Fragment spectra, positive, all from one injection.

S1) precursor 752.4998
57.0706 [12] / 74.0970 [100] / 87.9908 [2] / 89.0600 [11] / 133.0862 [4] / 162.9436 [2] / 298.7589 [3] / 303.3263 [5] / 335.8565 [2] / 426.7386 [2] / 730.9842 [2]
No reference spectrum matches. Formula: undetermined. Low-mass fragments fit 89.0600 C4H9O2+, 74.0970 C4H12N+. Retention 2.4 min.

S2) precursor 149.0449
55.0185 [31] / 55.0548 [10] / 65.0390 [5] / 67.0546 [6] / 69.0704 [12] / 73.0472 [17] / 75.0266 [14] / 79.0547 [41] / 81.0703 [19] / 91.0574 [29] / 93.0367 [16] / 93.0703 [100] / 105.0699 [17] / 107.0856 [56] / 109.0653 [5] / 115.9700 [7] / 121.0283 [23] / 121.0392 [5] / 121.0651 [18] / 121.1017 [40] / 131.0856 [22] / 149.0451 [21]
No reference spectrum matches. Formula: undetermined. Low-mass fragments fit 79.0547 C6H7+. Retention 2.5 min.

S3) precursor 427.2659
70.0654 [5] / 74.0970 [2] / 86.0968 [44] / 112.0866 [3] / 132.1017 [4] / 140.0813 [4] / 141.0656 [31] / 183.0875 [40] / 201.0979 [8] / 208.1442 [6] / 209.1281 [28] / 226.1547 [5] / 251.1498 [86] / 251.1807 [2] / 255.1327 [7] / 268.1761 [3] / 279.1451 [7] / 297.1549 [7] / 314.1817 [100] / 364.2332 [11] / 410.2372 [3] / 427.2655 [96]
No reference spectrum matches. Formula: undetermined. Low-mass fragments fit 141.0656 C6H9N2O2+, 86.0968 C5H12N+, 70.0654 C4H8N+. Often a marker: 86.0968 (leucine or isoleucine immonium); isomers are possible. Retention 2.5 min.

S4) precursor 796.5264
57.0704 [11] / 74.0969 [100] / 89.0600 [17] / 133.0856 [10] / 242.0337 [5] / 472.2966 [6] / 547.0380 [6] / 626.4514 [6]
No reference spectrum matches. Formula: undetermined. Low-mass fragments fit 89.0600 C4H9O2+, 74.0969 C4H12N+, 57.0704 C4H9+. Often a marker: 89.0600 (polyethylene glycol unit); isomers are possible. Retention 2.5 min.

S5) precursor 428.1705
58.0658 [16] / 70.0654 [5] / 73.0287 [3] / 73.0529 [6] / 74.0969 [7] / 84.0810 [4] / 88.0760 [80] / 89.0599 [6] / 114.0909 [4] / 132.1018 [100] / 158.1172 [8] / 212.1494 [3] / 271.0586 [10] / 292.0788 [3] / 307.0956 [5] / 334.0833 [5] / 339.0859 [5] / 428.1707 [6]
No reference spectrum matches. Tentative formulas, best first: C23H26NO7+, score 0.70. The first would be C23H25NO7 as [M+H]+. If C23H26NO7+: assigned ions: 339.0859 C19H15O6+, 158.1172 C8H16NO2+, 132.1018 C6H14NO2+, 114.0909 C6H12NO+, 89.0599 C4H9O2+, 88.0760 C4H10NO+, 74.0969 C4H12N+, 70.0654 C4H8N+, 58.0658 C3H8N+. Retention 2.6 min.

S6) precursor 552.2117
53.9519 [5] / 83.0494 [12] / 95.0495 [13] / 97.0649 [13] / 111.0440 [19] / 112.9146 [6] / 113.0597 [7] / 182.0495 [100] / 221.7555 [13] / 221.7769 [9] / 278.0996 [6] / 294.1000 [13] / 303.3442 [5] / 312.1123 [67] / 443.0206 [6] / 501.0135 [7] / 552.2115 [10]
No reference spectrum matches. Tentative formulas, best first: C28H36NNaO7P+, score 0.32; C23H40NO10P2+, score 0.20. Low-mass fragments fit 113.0597 C6H9O2+, 111.0440 C6H7O2+, 97.0649 C6H9O+, 95.0495 C6H7O+, 83.0494 C5H7O+. Retention 2.7 min.

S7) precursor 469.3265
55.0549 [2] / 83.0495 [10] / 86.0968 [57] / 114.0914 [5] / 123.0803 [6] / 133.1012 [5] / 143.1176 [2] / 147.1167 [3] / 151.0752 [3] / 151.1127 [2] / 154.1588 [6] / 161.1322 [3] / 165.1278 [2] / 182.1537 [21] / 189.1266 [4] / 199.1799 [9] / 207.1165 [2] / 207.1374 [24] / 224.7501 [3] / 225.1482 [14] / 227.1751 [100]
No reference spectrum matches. Tentative formulas, best first: C25H45N2O6+, score 0.53. If C25H45N2O6+: peaks explained: 227.1751 C12H23N2O2+, 225.1482 C13H21O3+, 207.1374 C13H19O2+, 199.1799 C11H23N2O+, 182.1537 C11H20NO+, 154.1588 C10H20N+, 133.1012 C10H13+, 123.0803 C8H11O+, 114.0914 C6H12NO+, 86.0968 C5H12N+, 83.0495 C5H7O+. Retention 2.7 min.

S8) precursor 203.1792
69.0340 [33] / 81.0703 [32] <C6H9+ loss of C9H14> / 93.0703 [11] <C7H9+ loss of C8H14> / 95.0492 [10] / 95.0858 [41] <C7H11+ loss of C8H12> / 103.0544 [64] <C8H7+ loss of C7H16> / 105.0701 [26] <C8H9+ loss of C7H14> / 107.0494 [16] / 107.0857 [25] <C8H11+ loss of C7H12> / 109.1014 [25] <C8H13+ loss of C7H10> / 119.0857 [30] <C9H11+ loss of C6H12> / 121.0645 [9] / 121.1012 [13] <C9H13+ loss of C6H10> / 131.0491 [100] / 133.1011 [28] <C10H13+ loss of C5H10> / 147.1167 [58] <C11H15+ loss of C4H8> / 149.0595 [43] / 161.1322 [21] <C12H17+ loss of C3H6> / 175.0389 [10] / 175.1115 [53] / 175.1478 [12] <C13H19+ loss of C2H4> / 203.1790 [84] <precursor>
Ion formula C15H23+; adduct and structure open. Retention 2.7 min.

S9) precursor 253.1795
67.0548 [16] <C5H7+ loss of C10H18O3> / 69.0704 [21] <C5H9+ loss of C10H16O3> / 79.0547 [17] <C6H7+ loss of C9H18O3> / 81.0702 [36] <C6H9+ loss of C9H16O3> / 91.0546 [29] <C7H7+ loss of C8H18O3> / 93.0702 [37] <C7H9+ loss of C8H16O3> / 95.0859 [47] <C7H11+ loss of C8H14O3> / 105.0701 [66] <C8H9+ loss of C7H16O3> / 107.0857 [48] <C8H11+ loss of C7H14O3> / 109.1013 [19] <C8H13+ loss of C7H12O3> / 117.0704 [15] <C9H9+ loss of C6H16O3> / 119.0856 [73] <C9H11+ loss of C6H14O3> / 121.1013 [33] <C9H13+ loss of C6H12O3> / 131.0854 [39] <C10H11+ loss of C5H14O3> / 133.1011 [37] <C10H13+ loss of C5H12O3> / 145.1010 [100] / 147.1167 [33] <C11H15+ loss of C4H10O3> / 149.0959 [13] <C10H13O+ loss of C5H12O2> / 159.1165 [41] <C12H15+ loss of C3H10O3> / 175.1477 [19] <C13H19+ loss of C2H6O3> / 197.1170 [15] <C11H17O3+ loss of C4H8> / 201.1635 [54]
C15H25O3+; most likely C15H24O3 as [M+H]+. No structure assigned. Retention 2.8 min.

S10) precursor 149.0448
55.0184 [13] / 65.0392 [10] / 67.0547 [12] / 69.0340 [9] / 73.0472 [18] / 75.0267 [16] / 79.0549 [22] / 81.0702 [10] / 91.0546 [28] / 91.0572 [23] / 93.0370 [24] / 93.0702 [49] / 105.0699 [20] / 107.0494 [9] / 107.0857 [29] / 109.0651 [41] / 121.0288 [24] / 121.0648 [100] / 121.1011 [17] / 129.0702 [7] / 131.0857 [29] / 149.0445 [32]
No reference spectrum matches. Formula: undetermined. Low-mass fragments fit 69.0340 C4H5O+. Retention 2.8 min.

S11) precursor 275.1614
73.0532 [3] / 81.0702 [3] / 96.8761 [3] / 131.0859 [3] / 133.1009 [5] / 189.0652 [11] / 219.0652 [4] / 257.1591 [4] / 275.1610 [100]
Ion formula C15H24NaO3+; adduct and structure open. This ion alone may not settle the call. Retention 2.8 min.

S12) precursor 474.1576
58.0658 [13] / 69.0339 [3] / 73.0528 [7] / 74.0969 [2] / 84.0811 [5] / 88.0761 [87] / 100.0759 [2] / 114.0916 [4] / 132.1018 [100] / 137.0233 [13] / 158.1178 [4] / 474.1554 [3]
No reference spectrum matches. Tentative formulas, best first: C24H28NO7S+, score 0.58; C18H29NNaO12+, score 0.40. The first would be C24H27NO7S as [M+H]+. If C24H28NO7S+: fragment formulas: 158.1178 C8H16NO2+, 137.0233 C7H5O3+, 132.1018 C6H14NO2+, 88.0761 C4H10NO+, 84.0811 C5H10N+, 58.0658 C3H8N+. Retention 2.9 min.

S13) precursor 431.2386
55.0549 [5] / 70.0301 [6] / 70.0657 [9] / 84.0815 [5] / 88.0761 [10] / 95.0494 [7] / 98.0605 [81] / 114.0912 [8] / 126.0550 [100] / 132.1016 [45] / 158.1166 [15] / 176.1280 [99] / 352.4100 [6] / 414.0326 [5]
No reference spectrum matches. Tentative formulas, best first: C20H35N2O8+, score 0.75. If C20H35N2O8+: fragments: 176.1280 C8H18NO3+, 132.1016 C6H14NO2+, 126.0550 C6H8NO2+, 114.0912 C6H12NO+, 98.0605 C5H8NO+, 95.0494 C6H7O+, 88.0761 C4H10NO+, 84.0815 C5H10N+, 70.0657 C4H8N+, 55.0549 C4H7+. Retention 2.9 min.

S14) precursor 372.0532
74.0969 [2] / 91.0578 [2] / 164.0161 [4] <C8H6NOS+> / 165.0242 [4] / 179.0344 [2] / 284.0379 [2] <C15H10NO3S+ loss of C3H4O3> / 285.0211 [6] <C15H9O4S+ loss of C3H5NO2> / 294.0213 [2] / 297.9935 [3] / 299.0373 [2] / 299.0779 [15] / 311.0248 [4] / 313.0161 [44] <C16H9O5S+ loss of C2H5NO> / 315.0192 [3] / 316.0635 [5] <C16H14NO4S+ loss of C2O2> / 321.0626 [3] / 326.0474 [2] / 330.0427 [29] <C16H12NO5S+ loss of C2H2O> / 339.0194 [16] <C17H9NO5S+•> / 354.0427 [59] <C18H12NO5S+ loss of H2O> / 357.0309 [2] / 372.0531 [100] <precursor>
C18H14NO6S+; most likely C18H13NO6S as [M+H]+. No structure assigned. Retention 2.9 min.

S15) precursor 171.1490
55.0548 [11] <C4H7+ loss of C5H12N2O> / 69.0703 [2] / 72.0449 [88] <C3H6NO+ loss of C6H13N> / 83.0860 [23] <C6H11+ loss of C3H8N2O> / 89.0713 [100] <C3H9N2O+ loss of C6H10> / 144.0806 [8] / 156.0675 [5] / 156.0929 [4] / 171.1490 [88] <precursor>
C9H19N2O+; most likely C9H18N2O as [M+H]+. No structure assigned. Retention 2.9 min.
Candidates for C9H18N2O [M+H]+, with the chance of each: 3-Cyclohexyl-1,1-dimethylurea, CN(C)C(=O)NC1CCCCC1: 28% | none of these: 72%

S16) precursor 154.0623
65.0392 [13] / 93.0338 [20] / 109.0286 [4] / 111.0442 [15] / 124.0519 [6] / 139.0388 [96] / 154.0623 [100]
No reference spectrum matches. Formula: undetermined. Low-mass fragments fit 139.0388 C7H7O3+, 111.0442 C6H7O2+, 93.0338 C6H5O+. Retention 2.9 min.

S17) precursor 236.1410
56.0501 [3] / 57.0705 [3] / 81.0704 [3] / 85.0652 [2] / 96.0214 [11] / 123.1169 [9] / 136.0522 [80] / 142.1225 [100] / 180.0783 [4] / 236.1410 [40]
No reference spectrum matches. Formula: undetermined. Low-mass fragments fit 142.1225 C8H16NO+, 123.1169 C9H15+. Retention 2.9 min.

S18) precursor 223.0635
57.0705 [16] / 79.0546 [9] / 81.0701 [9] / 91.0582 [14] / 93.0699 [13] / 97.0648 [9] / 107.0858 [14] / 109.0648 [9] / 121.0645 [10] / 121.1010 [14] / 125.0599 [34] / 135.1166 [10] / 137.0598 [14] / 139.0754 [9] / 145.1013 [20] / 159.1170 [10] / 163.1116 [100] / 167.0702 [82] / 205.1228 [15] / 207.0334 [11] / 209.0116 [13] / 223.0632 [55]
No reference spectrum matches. Formula: undetermined. Low-mass fragments fit 121.0645 C8H9O+, 109.0648 C7H9O+, 107.0858 C8H11+, 97.0648 C6H9O+, 93.0699 C7H9+, 81.0701 C6H9+, 79.0546 C6H7+. Retention 2.9 min.

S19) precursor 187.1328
55.9351 [5] / 69.0703 [3] / 71.0498 [15] <C4H7O+ loss of C6H12O2> / 71.0861 [14] <C5H11+ loss of C5H8O3> / 81.0703 [10] <C6H9+ loss of C4H10O3> / 88.0220 [8] / 93.0703 [3] / 99.0807 [17] <C6H11O+ loss of C4H8O2> / 105.0698 [4] <C8H9+ loss of C2H10O3> / 117.0702 [3] / 119.0853 [4] / 123.9451 [3] / 128.9502 [3] / 131.0855 [8] / 133.1006 [3] / 141.1273 [100] <C9H17O+ loss of CH2O2> / 145.1012 [18] / 146.9612 [3] / 159.0925 [6] / 159.1165 [11] / 169.1221 [6] <C10H17O2+ loss of H2O> / 181.9501 [4]
Ion formula C10H19O3+; adduct and structure open. A better scan would help confirm this. Retention 3.0 min.

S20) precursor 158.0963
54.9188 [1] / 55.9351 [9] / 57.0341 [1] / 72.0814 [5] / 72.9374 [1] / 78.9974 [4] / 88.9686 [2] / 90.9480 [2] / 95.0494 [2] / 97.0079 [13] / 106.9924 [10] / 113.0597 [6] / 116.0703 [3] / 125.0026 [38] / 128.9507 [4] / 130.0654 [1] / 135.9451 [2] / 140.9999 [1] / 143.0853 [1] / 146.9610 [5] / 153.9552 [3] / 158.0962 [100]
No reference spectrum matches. Formula: undetermined. Retention 3.0 min.

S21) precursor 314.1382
95.0494 [2] / 105.0337 [100] <C7H5O+> / 239.0935 [3] / 240.0773 [4] / 254.1170 [54] <C16H16NO2+ loss of C2H4O2> / 255.1010 [14] <C16H15O3+ loss of C2H5NO> / 296.1276 [3]
C18H20NO4+; most likely C18H19NO4 as [M+H]+. No structure assigned. Retention 3.1 min.

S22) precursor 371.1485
73.0474 [23] / 91.0579 [78] / 105.0336 [23] <C7H5O+> / 137.0597 [100] <C8H9O2+> / 159.0800 [23] <C11H11O+> / 167.0701 [49] <C9H11O3+> / 187.0750 [30] <C12H11O2+ loss of C9H12O4> / 217.0856 [91] <C13H13O3+ loss of C8H10O3> / 233.0954 [18] <C17H13O+ loss of C4H10O5> / 241.0850 [19] / 247.0973 [36] <C14H15O4+ loss of C7H8O2> / 261.0907 [31] <C18H13O2+ loss of C3H10O4> / 268.2631 [30] / 277.0858 [28] <C18H13O3+ loss of C3H10O3> / 278.0936 [21] <C18H14O3+•> / 285.0103 [47] / 285.0749 [55] / 293.1164 [24] / 300.0988 [53] <C17H16O5+•> / 321.1112 [33] / 326.1116 [20] / 353.1371 [41]
[M+H-H2O]+ of C21H24O7; best candidate, uncertain: Medioresil, COc1cc(C2OCC3C(c4cc(OC)c(O)c(OC)c4)OCC23)ccc1O. Retention 3.2 min.
Candidates for C21H24O7 [M+H-H2O]+, with the chance of each: Medioresil, COc1cc(C2OCC3C(c4cc(OC)c(O)c(OC)c4)OCC23)ccc1O: 50% | none of these: 50%

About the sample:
Sample origin: Streptomyces sp.
Mass spectrometer: Q Exactive HF
Dataset: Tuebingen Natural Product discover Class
Keywords: Natural compounds, Streptomyces
MassIVE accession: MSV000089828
